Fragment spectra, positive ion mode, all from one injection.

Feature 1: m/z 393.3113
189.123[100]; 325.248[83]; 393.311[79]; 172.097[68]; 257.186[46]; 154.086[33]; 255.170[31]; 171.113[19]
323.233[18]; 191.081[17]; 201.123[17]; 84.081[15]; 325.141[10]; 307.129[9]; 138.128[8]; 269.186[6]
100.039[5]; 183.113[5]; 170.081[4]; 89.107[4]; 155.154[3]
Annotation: Ion C23H41N2O3+, likely [M+H]+ of C23H40N2O3; structure open. Estimated probability 0.83. Retention time: 402 s.
Fragment ions: 393.311 precursor; 325.248 C18H33N2O3+ (C5H8 lost); 323.233 C18H31N2O3+ (C5H10 lost); 269.186 C14H25N2O3+ (C9H16 lost); 257.186 C13H25N2O3+ (C10H16 lost); 255.170 C13H23N2O3+ (C10H18 lost); 201.123 C9H17N2O3+ (C14H24 lost); 191.081 C10H11N2O2+; 189.123 C8H17N2O3+; 183.113 C9H15N2O2+; 172.097 C8H14NO3+; 171.113 C8H15N2O2+; 170.081 C8H12NO3+; 154.086 C8H12NO2+; 138.128 C9H16N+; 100.039 C4H6NO2+; 89.107 C4H13N2+; 84.081 C5H10N+

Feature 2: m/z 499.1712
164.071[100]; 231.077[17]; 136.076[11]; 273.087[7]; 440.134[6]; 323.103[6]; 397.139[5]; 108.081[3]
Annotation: Ion formula probably C25H27N2O9+. Estimated probability 0.57. Retention time: 406 s.
Fragment ions: 440.134 C23H22NO8+ (C2H5NO lost); 397.139 C21H21N2O6+ (C4H6O3 lost); 323.103 C18H15N2O4+ (C7H12O5 lost); 273.087 C14H13N2O4+; 231.077 C12H11N2O3+; 164.071 C9H10NO2+; 136.076 C8H10NO+

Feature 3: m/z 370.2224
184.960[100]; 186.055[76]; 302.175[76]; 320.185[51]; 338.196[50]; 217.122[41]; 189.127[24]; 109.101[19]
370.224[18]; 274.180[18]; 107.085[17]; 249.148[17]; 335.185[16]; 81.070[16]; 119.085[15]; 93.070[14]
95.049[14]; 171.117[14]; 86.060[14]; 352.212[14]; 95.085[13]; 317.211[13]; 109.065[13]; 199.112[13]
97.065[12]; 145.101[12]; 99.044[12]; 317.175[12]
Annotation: Ion formula C19H32NO6+; adduct and structure open. A better scan would help confirm this. Estimated probability 0.91. Retention time: 442 s.
Fragment ions: 370.224 precursor; 352.212 C19H30NO5+ (H2O lost); 338.196 C18H28NO5+ (CH4O lost); 335.185 C19H27O5+ (H2O + NH3 lost); 320.185 C18H26NO4+ (CH6O2 lost); 317.175 C19H25O4+ (2 H2O + NH3 lost); 302.175 C18H24NO3+ (CH8O3 lost); 274.180 C17H24NO2+ (C2H8O4 lost); 249.148 C15H21O3+ (C4H11NO3 lost); 199.112 C14H15O+ (C5H17NO5 lost); 189.127 C13H17O+ (C6H15NO5 lost); 186.055 C11H8NO2+ (C8H24O4 lost); 171.117 C13H15+ (C6H17NO6 lost); 119.085 C9H11+; 109.101 C8H13+; 109.065 C7H9O+; 107.085 C8H11+; 99.044 C5H7O2+; 97.065 C6H9O+; 95.085 C7H11+; 95.049 C6H7O+; 93.070 C7H9+; 81.070 C6H9+

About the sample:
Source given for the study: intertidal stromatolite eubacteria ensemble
MS platform: Q Exactive
Material: pool water (dissolved organic matter)
Setting: stromatolite barrage pool
Extract: methanol (100%)
Site: S7
Method: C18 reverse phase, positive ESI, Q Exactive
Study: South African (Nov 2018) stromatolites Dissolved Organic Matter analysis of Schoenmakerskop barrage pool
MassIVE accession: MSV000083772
